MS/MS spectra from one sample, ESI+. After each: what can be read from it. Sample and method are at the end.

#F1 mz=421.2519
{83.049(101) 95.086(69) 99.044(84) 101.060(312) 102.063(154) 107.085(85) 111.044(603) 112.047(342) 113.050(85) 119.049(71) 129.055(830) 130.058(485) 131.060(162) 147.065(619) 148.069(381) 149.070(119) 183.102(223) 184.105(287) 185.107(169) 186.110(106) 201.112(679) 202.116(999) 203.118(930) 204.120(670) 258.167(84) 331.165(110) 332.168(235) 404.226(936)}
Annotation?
Probably not a sample metabolite as such: magnesium adduct ion, MgC18H39NO8+. Retention 578 s.

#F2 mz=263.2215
{81.070(38) 83.086(102)[C6H11+ loss of C8H20O4] 89.060(999) 93.070(39) 95.086(50)[C7H11+ loss of C7H20O4] 97.101(48)[C7H13+ loss of C7H18O4] 105.070(35) 107.070(47)[C4H11O3+ loss of C10H20O] 107.086(45)[C8H11+ loss of C6H20O4] 109.101(50)[C8H13+ loss of C6H18O4] 121.101(39) 133.086(163) 133.101(36) 149.042(73) 151.097(351)[C6H15O4+ loss of C8H16] 153.037(52) 157.102(36) 161.042(94) 167.053(70) 175.058(208) 177.074(91) 189.074(246) 203.088(107) 203.143(57) 217.104(38) 245.134(39) 245.156(45) 245.191(49)}
What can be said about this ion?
Tentatively 2-[2-(2-octoxyethoxy)ethoxy]ethanol, CCCCCCCCOCCOCCOCCO or a related isomer (C14H30O4, [M+H]+). Retention 579 s.
Ranked candidates for C14H30O4 [M+H]+: 2-[2-(2-octoxyethoxy)ethoxy]ethanol, CCCCCCCCOCCOCCOCCO, p=0.14 | none of these, p=0.86

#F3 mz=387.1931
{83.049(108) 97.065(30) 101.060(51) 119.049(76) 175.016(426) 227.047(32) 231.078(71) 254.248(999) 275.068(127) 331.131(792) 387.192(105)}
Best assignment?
C21H27N2O5+; most likely C21H26N2O5 as [M+H]+. No structure assigned. Some main peaks are unassigned, so the spectrum may be mixed. Retention 579 s.

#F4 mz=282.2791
{79.055(40)[C6H7+] 81.070(76)[C6H9+] 83.086(50)[C6H11+ loss of C12H25NO] 93.070(50)[C7H9+ loss of C11H27NO] 95.086(80)[C7H11+ loss of C11H25NO] 96.081(129)[C6H10N+ loss of C12H26O] 97.101(38)[C7H13+ loss of C11H23NO] 98.097(38)[C6H12N+ loss of C12H24O] 105.034(35) 106.037(27) 107.086(39)[C8H11+ loss of C10H25NO] 109.101(78)[C8H13+ loss of C10H23NO] 114.092(70)[C6H12NO+ loss of C12H24] 119.086(34)[C9H11+ loss of C9H25NO] 121.101(39)[C9H13+ loss of C9H23NO] 126.091(53)[C7H12NO+ loss of C11H24] 137.096(295)[C9H13O+ loss of C9H23N] 163.076(27) 164.079(38) 173.097(34) 179.143(52) 233.118(27) 237.185(95) 247.169(29) 250.180(452) 252.269(137)[C17H34N+ loss of CH2O] 264.269(114)[C18H34N+ loss of H2O] 282.279(999)[C18H36NO+ (precursor)]}
What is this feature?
C18H36NO+; most likely C18H35NO as [M+H]+. No structure assigned. Retention 580 s.

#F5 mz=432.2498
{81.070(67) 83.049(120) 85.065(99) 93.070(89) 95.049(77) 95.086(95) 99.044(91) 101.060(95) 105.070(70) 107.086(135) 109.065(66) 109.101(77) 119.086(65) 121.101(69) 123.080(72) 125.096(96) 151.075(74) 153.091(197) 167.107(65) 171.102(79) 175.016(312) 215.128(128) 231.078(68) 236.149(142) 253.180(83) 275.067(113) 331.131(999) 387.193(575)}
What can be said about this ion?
Fragments with one fitting formula: 171.102 C9H15O3+, 167.107 C10H15O2+, 153.091 C9H13O2+, 125.096 C8H13O+, 123.080 C8H11O+, 121.101 C9H13+, 119.086 C9H11+, 109.101 C8H13+, 109.065 C7H9O+, 107.086 C8H11+, 105.070 C8H9+, 101.060 C5H9O2+, 99.044 C5H7O2+, 95.086 C7H11+, 95.049 C6H7O+, 93.070 C7H9+, 85.065 C5H9O+, 83.049 C5H7O+, 81.070 C6H9+. Formula: undetermined. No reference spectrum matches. Retention 580 s.

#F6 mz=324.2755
{85.065(24) 89.060(999)[C4H9O2+ (*CCOCCO)] 93.070(22) 95.086(40) 99.080(38) 105.070(23) 107.070(75)[C4H11O3+ (*OCCOCCO)] 107.086(26) 113.132(21) 115.075(21) 119.085(24) 121.101(22) 127.076(89)[C7H11O2+ loss of C9H27NO3] 133.086(464)[C6H13O3+ (*CCOCCOCCO)] 151.096(79)[C6H15O4+ (*OCCOCCOCCO)] 153.090(22) 170.153(23) 177.113(93)[C8H17O4+ (*CCOCCOCCOCCO)] 181.122(23) 195.123(562)[C8H19O5+ (*OCCOCCOCCOCCO)] 201.185(42) 261.186(30) 276.269(36) 289.177(33) 289.213(25) 306.277(33) 307.188(31) 307.249(407)[C16H35O5+ loss of NH3]}
What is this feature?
[M+NH4]+ of C16H34O5, probably CCCCCCCCOCCOCCOCCOCCO. Retention 580 s.
Ranked candidates for C16H34O5 [M+NH4]+: CCCCCCCCOCCOCCOCCOCCO, p=0.70 | none of these, p=0.30

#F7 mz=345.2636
{79.054(153)[C6H7+] 81.070(389)[C6H9+] 85.101(279)[C6H13+] 93.070(334)[C7H9+] 95.086(462)[C7H11+] 97.065(143)[C6H9O+] 97.101(135)[C7H13+] 99.081(174)[C6H11O+] 105.070(130)[C8H9+] 107.086(240)[C8H11+] 109.101(181)[C8H13+] 113.096(363)[C7H13O+] 119.086(152)[C9H11+] 121.101(708)[C9H13+] 125.096(123)[C8H13O+] 131.086(149)[C10H11+] 135.117(123)[C10H15+] 139.112(605)[C9H15O+] 147.117(250)[C11H15+ loss of C8H22O5] 149.096(275)[C10H13O+ loss of C9H24O4] 155.107(180)[C9H15O2+ loss of C10H22O3] 165.127(246)[C11H17O+ loss of C8H20O4] 167.107(149)[C10H15O2+ loss of C9H22O3] 183.138(267)[C11H19O2+ loss of C8H18O3] 217.143(350)[C11H21O4+ loss of C8H16O] 277.216(999)[C18H29O2+ loss of CH8O3] 295.227(424)[C18H31O3+ loss of CH6O2] 309.243(522)[C19H33O3+ loss of 2 H2O]}
What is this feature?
A weak lead: FA 18:1;O3 methyl ester, C19H36O5, [M+H]+. Retention 581 s.

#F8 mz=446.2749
{79.054(129)[C6H7+] 81.070(110)[C6H9+] 85.065(148)[C5H9O+] 91.054(137)[C7H7+] 93.070(150)[C7H9+] 95.086(129)[C7H11+] 99.044(136)[C5H7O2+] 105.034(290)[C7H5O+] 105.070(212)[C8H9+] 107.086(689)[C8H11+] 109.065(335)[C7H9O+] 117.070(121)[C9H9+] 121.101(238)[C9H13+] 123.080(109)[C8H11O+] 131.086(675)[C10H11+] 135.102(177)[C6H15O3+] 139.075(163)[C8H11O2+] 149.096(999)[C10H13O+] 153.091(111)[C9H13O2+] 167.107(731)[C10H15O2+] 183.102(138)[C10H15O3+] 194.117(154)[C11H16NO2+] 201.112(175)[C10H17O4+] 225.112(128)[C12H17O4+] 277.008(189) 295.019(364) 392.250(143) 410.259(149)}
Best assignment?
C22H40NO8+; most likely C22H36O8 as [M+NH4]+. No structure assigned. Retention 581 s.

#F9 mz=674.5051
{81.070(28) 87.044(20) 97.065(44)[C6H9O+] 99.080(67)[C6H11O+] 101.096(57)[C6H13O+] 115.076(230)[C6H11O2+] 117.091(999)[C6H13O2+] 157.122(36) 159.138(22) 175.133(448)[C9H19O3+] 233.175(198)[C12H25O4+] 291.218(53)}
What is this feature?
[M+NH4]+ of C33H68O12, probably PPG (11), CC(O)COC(C)COC(C)COC(C)COC(C)COC(C)COC(C)COC(C)COC(C)COC(C)COC(C)CO. Class: Organooxygen compounds. Retention 583 s.
Ranked candidates for C33H68O12 [M+NH4]+: PPG (11), CC(O)COC(C)COC(C)COC(C)COC(C)COC(C)COC(C)COC(C)COC(C)COC(C)COC(C)CO, p=0.71 | none of these, p=0.29

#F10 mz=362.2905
{81.070(193)[C6H9+] 85.101(373)[C6H13+] 93.070(141)[C7H9+] 95.086(294)[C7H11+] 97.101(127)[C7H13+] 107.086(160)[C8H11+] 109.101(141)[C8H13+] 113.096(470)[C7H13O+] 121.101(261)[C9H13+] 125.096(171)[C8H13O+] 135.117(98)[C10H15+] 139.112(292)[C9H15O+] 141.127(116)[C9H17O+] 147.117(129)[C11H15+] 149.096(163)[C10H13O+] 155.107(156)[C9H15O2+] 165.128(183)[C11H17O+ loss of C8H23NO4] 167.107(133)[C10H15O2+ loss of C9H25NO3] 183.138(165)[C11H19O2+ loss of C8H21NO3] 185.117(235)[C10H17O3+ loss of C9H23NO2] 189.112(107)[C9H17O4+ loss of C10H23NO] 193.122(113)[C12H17O2+ loss of C7H23NO3] 203.128(108)[C10H19O4+ loss of C9H21NO] 217.143(201)[C11H21O4+ loss of C8H19NO] 259.206(129)[C18H27O+ loss of CH13NO4] 277.217(999)[C18H29O2+ loss of CH11NO3] 295.227(968)[C18H31O3+ loss of CH9NO2] 309.243(879)[C19H33O3+ loss of 2 H2O + NH3]}
Annotation?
A weak lead: FA 18:1;O3 methyl ester, C19H36O5, [M+NH4]+. Retention 583 s.

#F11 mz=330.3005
{81.070(153)[C6H9+] 83.086(58)[C6H11+] 85.065(62)[C5H9O+] 85.101(77)[C6H13+] 93.070(90)[C7H9+] 95.086(141)[C7H11+] 97.101(67)[C7H13+] 98.097(131)[C6H12N+] 98.984(100) 102.055(999)[C4H8NO2+] 107.086(183)[C8H11+] 109.101(221)[C8H13+] 116.071(160)[C5H10NO2+] 120.066(126)[C4H10NO3+] 121.101(96)[C9H13+] 123.117(128)[C9H15+] 125.096(118)[C8H13O+] 133.101(87)[C10H13+ loss of C9H27NO3] 135.117(105)[C10H15+ loss of C9H25NO3] 143.107(117)[C8H15O2+ loss of C11H25NO] 151.112(128)[C10H15O+ loss of C9H25NO2] 168.139(72)[C10H18NO+ loss of C9H22O2] 231.211(65)[C17H27+ loss of C2H13NO3] 253.180(68) 277.216(110) 295.227(105) 312.267(63) 330.302(972)[C19H40NO3+ (precursor)]}
What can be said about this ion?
[M+H]+ of C19H39NO3; probably CCCCCCCCCCCCCCCNC(C(=O)O)C(C)O or a near isomer. A better scan would help confirm this. Retention 584 s.
Ranked candidates for C19H39NO3 [M+H]+: CCCCCCCCCCCCCCCNC(C(=O)O)C(C)O, p=0.35 | none of these, p=0.65

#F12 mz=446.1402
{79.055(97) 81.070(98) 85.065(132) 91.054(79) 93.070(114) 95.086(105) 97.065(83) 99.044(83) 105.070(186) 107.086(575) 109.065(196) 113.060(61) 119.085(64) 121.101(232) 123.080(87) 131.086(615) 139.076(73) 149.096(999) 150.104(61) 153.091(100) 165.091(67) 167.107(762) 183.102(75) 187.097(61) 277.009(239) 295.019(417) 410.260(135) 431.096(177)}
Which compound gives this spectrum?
Fragments with one fitting formula: 167.107 C10H15O2+, 165.091 C10H13O2+, 153.091 C9H13O2+, 149.096 C10H13O+, 131.086 C10H11+, 123.080 C8H11O+, 121.101 C9H13+, 119.085 C9H11+, 113.060 C6H9O2+, 109.065 C7H9O+, 107.086 C8H11+, 105.070 C8H9+, 99.044 C5H7O2+, 97.065 C6H9O+, 95.086 C7H11+, 93.070 C7H9+, 91.054 C7H7+, 85.065 C5H9O+, 81.070 C6H9+, 79.055 C6H7+. Formula: undetermined. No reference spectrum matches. Retention 584 s.

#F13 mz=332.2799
{81.070(52)[C6H9+] 85.065(23) 85.101(36) 86.060(44) 88.076(250) 93.070(130)[C7H9+] 95.086(222)[C7H11+] 97.065(61)[C6H9O+] 97.101(35) 107.086(185)[C8H11+] 109.101(158)[C8H13+] 111.080(50)[C7H11O+] 118.086(113) 119.086(28) 121.101(143)[C9H13+] 122.081(272) 123.117(28) 125.096(95)[C8H13O+] 135.117(563)[C10H15+ loss of C8H23NO4] 143.107(190)[C8H15O2+ loss of C10H23NO2] 149.133(81)[C11H17+ loss of C7H21NO4] 153.127(146)[C10H17O+ loss of C8H21NO3] 154.122(26) 191.179(203) 209.190(45) 239.164(231) 284.295(999) 314.307(79)}
What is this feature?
Ion formula probably C18H38NO4+. Retention 586 s.

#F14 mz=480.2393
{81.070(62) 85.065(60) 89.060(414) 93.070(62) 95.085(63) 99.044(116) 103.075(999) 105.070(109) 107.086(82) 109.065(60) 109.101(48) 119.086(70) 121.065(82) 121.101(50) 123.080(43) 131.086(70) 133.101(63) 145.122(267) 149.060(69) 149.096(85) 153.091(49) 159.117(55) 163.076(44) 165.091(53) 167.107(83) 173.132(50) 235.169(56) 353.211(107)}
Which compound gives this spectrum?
Fragments with one fitting formula: 173.132 C13H17+, 167.107 C10H15O2+, 159.117 C12H15+, 149.096 C10H13O+, 145.122 C8H17O2+, 133.101 C10H13+, 131.086 C10H11+, 121.101 C9H13+, 121.065 C8H9O+, 119.086 C9H11+, 109.065 C7H9O+, 107.086 C8H11+, 105.070 C8H9+, 103.075 C5H11O2+, 99.044 C5H7O2+, 95.085 C7H11+, 93.070 C7H9+, 89.060 C4H9O2+, 85.065 C5H9O+, 81.070 C6H9+. Commonly read as 89.060 (polyethylene glycol unit), though other structures fit. Ranked ion formulas (unconfirmed): C28H34NO6+ (score 0.10, explains 97%). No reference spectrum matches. Retention 587 s.

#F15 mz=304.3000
{91.054(497)[C7H7+] 212.237(286)[C14H30N+ loss of C7H8] 304.300(999)[C21H38N+ (precursor)]}
What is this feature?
Benzododecinium, CCCCCCCCCCCC[N+](C)(C)Cc1ccccc1 or a close isomer (C21H38N, [M]+). Retention 587 s.
Ranked candidates for C21H38N [M]+: Benzododecinium, CCCCCCCCCCCC[N+](C)(C)Cc1ccccc1, p=0.97 | none of these, p=0.03

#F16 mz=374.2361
{83.049(85)[C5H7O+] 85.065(77)[C5H9O+] 85.101(66)[C6H13+] 91.054(151)[C7H7+] 93.070(115)[C7H9+] 95.049(81)[C6H7O+] 95.086(115)[C7H11+] 99.080(126)[C6H11O+] 107.086(166)[C8H11+] 109.101(93)[C8H13+] 111.080(71)[C7H11O+] 119.086(94)[C9H11+] 123.117(100)[C9H15+] 125.096(133)[C8H13O+] 127.112(89)[C8H15O+] 133.102(86)[C10H13+] 135.081(95)[C9H11O+] 147.044(177)[C9H7O2+] 149.060(128)[C9H9O2+] 151.112(93)[C10H15O+] 153.091(999)[C9H13O2+] 156.066(67)[C7H10NO3+] 167.107(80)[C10H15O2+] 171.102(791)[C9H15O3+] 185.118(113)[C10H17O3+ loss of C9H19NOS] 186.149(79)[C10H20NO2+ loss of C9H16O2S] 255.231(69) 336.251(84)}
Which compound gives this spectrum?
Ion formula probably C19H36NO4S+. Retention 588 s.

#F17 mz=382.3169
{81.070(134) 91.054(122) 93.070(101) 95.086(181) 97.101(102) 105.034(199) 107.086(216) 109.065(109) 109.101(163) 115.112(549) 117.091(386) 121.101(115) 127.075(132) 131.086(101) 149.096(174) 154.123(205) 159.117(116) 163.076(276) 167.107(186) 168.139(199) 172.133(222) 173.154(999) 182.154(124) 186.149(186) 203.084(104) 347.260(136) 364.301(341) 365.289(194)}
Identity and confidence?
Fragments with one fitting formula: 173.154 C10H21O2+, 172.133 C9H18NO2+, 168.139 C10H18NO+, 167.107 C10H15O2+, 159.117 C12H15+, 154.123 C9H16NO+, 149.096 C10H13O+, 131.086 C10H11+, 127.075 C7H11O2+, 121.101 C9H13+, 117.091 C6H13O2+, 115.112 C7H15O+, 109.101 C8H13+, 109.065 C7H9O+, 107.086 C8H11+, 97.101 C7H13+, 95.086 C7H11+, 93.070 C7H9+, 91.054 C7H7+, 81.070 C6H9+. Formula: undetermined. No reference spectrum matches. Retention 588 s.

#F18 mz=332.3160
{81.070(28)[C6H9+] 85.101(16)[C6H13+] 88.076(70)[C4H10NO+] 93.070(83)[C7H9+] 95.086(81)[C7H11+] 97.065(19)[C6H9O+] 97.101(18)[C7H13+] 107.086(60)[C8H11+] 109.101(49)[C8H13+] 111.080(40)[C7H11O+] 112.076(20)[C6H10NO+] 118.086(37)[C5H12NO2+] 121.101(55)[C9H13+] 122.081(102)[C4H12NO3+] 125.096(43)[C8H13O+] 130.086(20)[C6H12NO2+] 135.117(139)[C10H15+ loss of C9H27NO3] 139.112(17)[C9H15O+ loss of C10H27NO2] 143.107(67)[C8H15O2+ loss of C11H27NO] 149.133(25)[C11H17+ loss of C8H25NO3] 153.128(35)[C10H17O+ loss of C9H25NO2] 157.122(34)[C9H17O2+ loss of C10H25NO] 191.180(48) 239.164(52) 284.295(325)[C18H38NO+ loss of CH4O2] 314.306(17)[C19H40NO2+ loss of H2O] 315.198(20) 332.316(999)[C19H42NO3+ (precursor)]}
Annotation?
Ion formula probably C19H42NO3+. A better scan would help confirm this. Retention 588 s.

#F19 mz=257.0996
{81.070(20) 95.086(28) 105.034(213)[C7H5O+ loss of C9H12S] 109.101(23) 197.133(35) 199.112(29) 211.058(65)[C14H11S+ loss of C2H6O] 211.149(33) 215.143(36) 225.074(107)[C15H13S+ loss of CH4O] 239.143(66) 240.097(999)[C16H16S+•] 257.099(777)[C16H17OS+ (precursor)]}
Annotation?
C16H17OS+; most likely C16H16OS as [M+H]+. No structure assigned. Retention 588 s.
Ranked candidates for C16H16OS [M+H]+: 3-ethyl-8-methyl-6H-benzo[c]thiochromene 5-oxide, CCc1ccc2c(c1)S(=O)Cc1cc(C)ccc1-2, p=0.04 | 2,9,9-trimethylthioxanthene 10-oxide, Cc1ccc2c(c1)C(C)(C)c1ccccc1S2=O, p=0.03 | CCc1ccc2c(c1)S(=O)c1cc(CC)ccc1-2 (in silico), p=0.03 | none of these, p=0.90

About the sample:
Source given for the study: environmental samples
Acquired on: Q Exactive
Preparation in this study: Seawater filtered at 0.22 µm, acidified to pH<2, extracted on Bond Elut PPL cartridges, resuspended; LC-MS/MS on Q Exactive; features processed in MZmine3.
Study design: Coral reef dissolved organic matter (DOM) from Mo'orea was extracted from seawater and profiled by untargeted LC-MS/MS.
Method: Q Exactive LC-MS/MS, PPL extract
Material: seawater DOM (PPL extract)
Setting: coral reef, Mo'orea
Study: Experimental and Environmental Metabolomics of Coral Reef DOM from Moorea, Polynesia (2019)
